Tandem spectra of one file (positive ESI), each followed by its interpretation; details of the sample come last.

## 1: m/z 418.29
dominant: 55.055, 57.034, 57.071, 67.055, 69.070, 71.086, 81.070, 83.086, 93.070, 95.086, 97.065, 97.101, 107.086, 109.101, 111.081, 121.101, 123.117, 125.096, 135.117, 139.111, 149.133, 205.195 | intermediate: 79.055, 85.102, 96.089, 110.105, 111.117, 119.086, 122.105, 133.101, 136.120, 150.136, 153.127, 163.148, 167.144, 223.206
Small ions: 167.144 C11H19O+, 149.133 C11H17+, 125.096 C8H13O+, 123.117 C9H15+, 119.086 C9H11+, 111.117 C8H15+, 111.081 C7H11O+, 109.101 C8H13+, 107.086 C8H11+, 97.101 C7H13+, 97.065 C6H9O+, 95.086 C7H11+, 93.070 C7H9+, 85.102 C6H13+, 83.086 C6H11+, 81.070 C6H9+, 79.055 C6H7+, 71.086 C5H11+, 69.070 C5H9+, 67.055 C5H7+, 57.071 C4H9+, 57.034 C3H5O+, 55.055 C4H7+. RT 4.5 min.

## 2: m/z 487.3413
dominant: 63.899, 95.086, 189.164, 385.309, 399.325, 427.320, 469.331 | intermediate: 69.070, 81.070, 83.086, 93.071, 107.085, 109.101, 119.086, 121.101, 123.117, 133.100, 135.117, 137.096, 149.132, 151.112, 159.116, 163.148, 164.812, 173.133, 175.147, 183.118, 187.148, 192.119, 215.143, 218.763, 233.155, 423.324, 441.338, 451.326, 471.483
Small ions: 173.133 C13H17+, 163.148 C12H19+, 151.112 C10H15O+, 149.132 C11H17+, 137.096 C9H13O+, 123.117 C9H15+, 119.086 C9H11+, 109.101 C8H13+, 107.085 C8H11+, 95.086 C7H11+, 93.071 C7H9+, 83.086 C6H11+, 81.070 C6H9+, 69.070 C5H9+. RT 4.7 min.

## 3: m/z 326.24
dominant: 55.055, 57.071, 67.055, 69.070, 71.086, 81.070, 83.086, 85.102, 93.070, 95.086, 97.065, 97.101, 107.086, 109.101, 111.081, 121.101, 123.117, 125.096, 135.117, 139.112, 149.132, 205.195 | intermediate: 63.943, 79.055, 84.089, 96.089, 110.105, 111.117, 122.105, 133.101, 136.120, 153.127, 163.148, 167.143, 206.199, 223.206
Tentative composition C19H33O4+. The selected precursor is its M+1 isotope peak. Estimated probability 0.76. RT 4.9 min.

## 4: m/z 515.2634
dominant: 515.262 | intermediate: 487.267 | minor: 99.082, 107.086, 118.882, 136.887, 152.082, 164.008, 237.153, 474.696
Small ions: 152.082 C7H10N3O+, 107.086 C8H11+. RT 5.0 min.

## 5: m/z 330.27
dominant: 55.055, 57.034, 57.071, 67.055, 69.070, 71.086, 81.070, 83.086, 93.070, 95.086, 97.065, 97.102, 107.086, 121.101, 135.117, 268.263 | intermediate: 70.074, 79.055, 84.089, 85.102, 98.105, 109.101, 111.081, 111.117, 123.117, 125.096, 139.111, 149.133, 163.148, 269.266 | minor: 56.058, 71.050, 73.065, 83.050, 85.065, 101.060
Small ions: 125.096 C8H13O+, 123.117 C9H15+, 111.117 C8H15+, 111.081 C7H11O+, 109.101 C8H13+, 107.086 C8H11+, 97.102 C7H13+, 97.065 C6H9O+, 95.086 C7H11+, 93.070 C7H9+, 85.102 C6H13+, 83.086 C6H11+, 81.070 C6H9+, 79.055 C6H7+, 71.086 C5H11+, 69.070 C5H9+, 67.055 C5H7+, 57.071 C4H9+, 57.034 C3H5O+, 55.055 C4H7+. RT 5.1 min.

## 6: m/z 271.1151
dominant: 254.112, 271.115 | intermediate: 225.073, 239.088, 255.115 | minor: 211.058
No confident match or formula. RT 5.3 min.

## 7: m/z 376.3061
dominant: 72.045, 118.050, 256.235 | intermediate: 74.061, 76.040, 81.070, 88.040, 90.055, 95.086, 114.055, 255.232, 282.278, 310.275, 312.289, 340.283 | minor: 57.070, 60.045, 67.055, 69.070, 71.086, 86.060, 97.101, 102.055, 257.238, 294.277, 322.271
Small ions: 118.050 C4H8NO3+, 114.055 C5H8NO2+, 95.086 C7H11+, 90.055 C3H8NO2+, 88.040 C3H6NO2+, 81.070 C6H9+, 76.040 C2H6NO2+, 74.061 C3H8NO+, 72.045 C3H6NO+. RT 5.3 min.

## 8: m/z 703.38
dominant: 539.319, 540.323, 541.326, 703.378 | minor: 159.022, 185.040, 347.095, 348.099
Not annotated. RT 5.7 min.

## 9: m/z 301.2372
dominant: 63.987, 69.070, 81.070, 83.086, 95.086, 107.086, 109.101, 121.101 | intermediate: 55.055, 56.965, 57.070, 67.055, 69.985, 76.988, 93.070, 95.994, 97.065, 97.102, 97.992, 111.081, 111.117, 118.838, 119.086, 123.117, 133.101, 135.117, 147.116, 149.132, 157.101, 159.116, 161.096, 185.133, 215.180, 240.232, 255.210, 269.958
Small ions: 123.117 C9H15+, 111.117 C8H15+, 111.081 C7H11O+, 109.101 C8H13+, 97.102 C7H13+, 97.065 C6H9O+, 95.086 C7H11+, 93.070 C7H9+, 83.086 C6H11+, 81.070 C6H9+, 69.070 C5H9+, 67.055 C5H7+, 57.070 C4H9+, 55.055 C4H7+. RT 6.3 min.

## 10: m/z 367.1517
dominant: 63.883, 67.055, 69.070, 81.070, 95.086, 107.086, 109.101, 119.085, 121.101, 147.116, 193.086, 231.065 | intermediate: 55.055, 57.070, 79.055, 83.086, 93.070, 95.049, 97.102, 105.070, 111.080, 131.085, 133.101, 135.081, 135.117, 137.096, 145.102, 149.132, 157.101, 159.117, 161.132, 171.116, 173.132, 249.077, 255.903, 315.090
Small ions: 171.116 C13H15+, 159.117 C12H15+, 145.102 C11H13+, 135.081 C9H11O+, 131.085 C10H11+, 119.085 C9H11+, 111.080 C7H11O+, 109.101 C8H13+, 107.086 C8H11+, 105.070 C8H9+, 97.102 C7H13+, 95.086 C7H11+, 95.049 C6H7O+, 93.070 C7H9+, 83.086 C6H11+, 81.070 C6H9+, 79.055 C6H7+, 69.070 C5H9+, 67.055 C5H7+, 57.070 C4H9+, 55.055 C4H7+. RT 6.4 min.

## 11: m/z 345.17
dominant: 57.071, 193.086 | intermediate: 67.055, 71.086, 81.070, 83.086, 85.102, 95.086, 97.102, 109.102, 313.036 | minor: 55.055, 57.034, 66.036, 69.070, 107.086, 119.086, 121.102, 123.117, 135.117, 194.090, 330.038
Small ions: 109.102 C8H13+, 97.102 C7H13+, 95.086 C7H11+, 85.102 C6H13+, 83.086 C6H11+, 81.070 C6H9+, 71.086 C5H11+, 67.055 C5H7+, 57.071 C4H9+. RT 6.4 min.

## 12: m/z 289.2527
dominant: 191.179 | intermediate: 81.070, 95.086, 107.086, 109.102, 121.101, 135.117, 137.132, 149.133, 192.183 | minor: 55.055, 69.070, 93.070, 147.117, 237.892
Small ions: 149.133 C11H17+, 137.132 C10H17+, 109.102 C8H13+, 107.086 C8H11+, 95.086 C7H11+, 81.070 C6H9+. RT 6.5 min.

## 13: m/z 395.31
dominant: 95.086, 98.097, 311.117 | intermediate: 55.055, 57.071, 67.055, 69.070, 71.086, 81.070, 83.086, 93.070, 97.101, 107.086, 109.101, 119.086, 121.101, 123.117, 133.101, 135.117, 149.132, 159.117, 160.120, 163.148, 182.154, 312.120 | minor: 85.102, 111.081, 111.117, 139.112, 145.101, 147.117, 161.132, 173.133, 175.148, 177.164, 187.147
Small ions: 163.148 C12H19+, 159.117 C12H15+, 149.132 C11H17+, 123.117 C9H15+, 119.086 C9H11+, 109.101 C8H13+, 107.086 C8H11+, 98.097 C6H12N+, 97.101 C7H13+, 95.086 C7H11+, 93.070 C7H9+, 83.086 C6H11+, 81.070 C6H9+, 71.086 C5H11+, 69.070 C5H9+, 67.055 C5H7+, 57.071 C4H9+, 55.055 C4H7+. RT 6.7 min.

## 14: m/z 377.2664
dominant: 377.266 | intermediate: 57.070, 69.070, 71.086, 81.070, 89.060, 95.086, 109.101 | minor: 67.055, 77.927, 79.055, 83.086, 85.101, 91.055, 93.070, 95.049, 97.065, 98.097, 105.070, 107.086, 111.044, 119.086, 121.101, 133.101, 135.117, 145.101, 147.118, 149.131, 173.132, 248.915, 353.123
Small ions: 173.132 C13H17+, 145.101 C11H13+, 119.086 C9H11+, 111.044 C6H7O2+, 109.101 C8H13+, 107.086 C8H11+, 105.070 C8H9+, 98.097 C6H12N+, 97.065 C6H9O+, 95.086 C7H11+, 95.049 C6H7O+, 93.070 C7H9+, 91.055 C7H7+, 89.060 C4H9O2+, 85.101 C6H13+, 83.086 C6H11+, 81.070 C6H9+, 79.055 C6H7+, 71.086 C5H11+, 69.070 C5H9+, 67.055 C5H7+, 57.070 C4H9+. Commonly read as 89.060 (polyethylene glycol unit), though other structures fit. RT 6.7 min.

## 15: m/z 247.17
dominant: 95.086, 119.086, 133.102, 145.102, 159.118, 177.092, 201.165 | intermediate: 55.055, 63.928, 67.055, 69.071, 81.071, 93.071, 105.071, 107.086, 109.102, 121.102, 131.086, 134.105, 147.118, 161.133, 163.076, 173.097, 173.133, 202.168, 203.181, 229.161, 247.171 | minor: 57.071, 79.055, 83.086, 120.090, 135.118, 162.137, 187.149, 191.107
Small ions: 173.133 C13H17+, 161.133 C12H17+, 159.118 C12H15+, 147.118 C11H15+, 145.102 C11H13+, 131.086 C10H11+, 119.086 C9H11+, 107.086 C8H11+, 105.071 C8H9+. RT 7.0 min.

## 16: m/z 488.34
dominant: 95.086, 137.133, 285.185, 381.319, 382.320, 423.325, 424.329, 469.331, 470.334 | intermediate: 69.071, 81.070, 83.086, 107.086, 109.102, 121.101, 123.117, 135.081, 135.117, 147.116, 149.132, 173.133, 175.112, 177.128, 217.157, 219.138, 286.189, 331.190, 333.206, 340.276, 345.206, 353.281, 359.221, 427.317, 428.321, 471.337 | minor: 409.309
Small ions: 173.133 C13H17+, 149.132 C11H17+, 137.133 C10H17+, 135.081 C9H11O+, 123.117 C9H15+, 109.102 C8H13+, 107.086 C8H11+, 95.086 C7H11+, 81.070 C6H9+, 69.071 C5H9+. RT 7.1 min.

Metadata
Source: Euphorbiaceae
MS platform: Q-Exactive Plus
Preparation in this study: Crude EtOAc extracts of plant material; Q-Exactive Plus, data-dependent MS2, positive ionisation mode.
Method: Q-Exactive Plus, ddMS2, positive mode
Extract: ethyl acetate
Setting: New Caledonia
Material: plant crude extract
Title: New Caledonian Euphorbiaceae part1
Tags: euphorbiaceae, new-caledonia
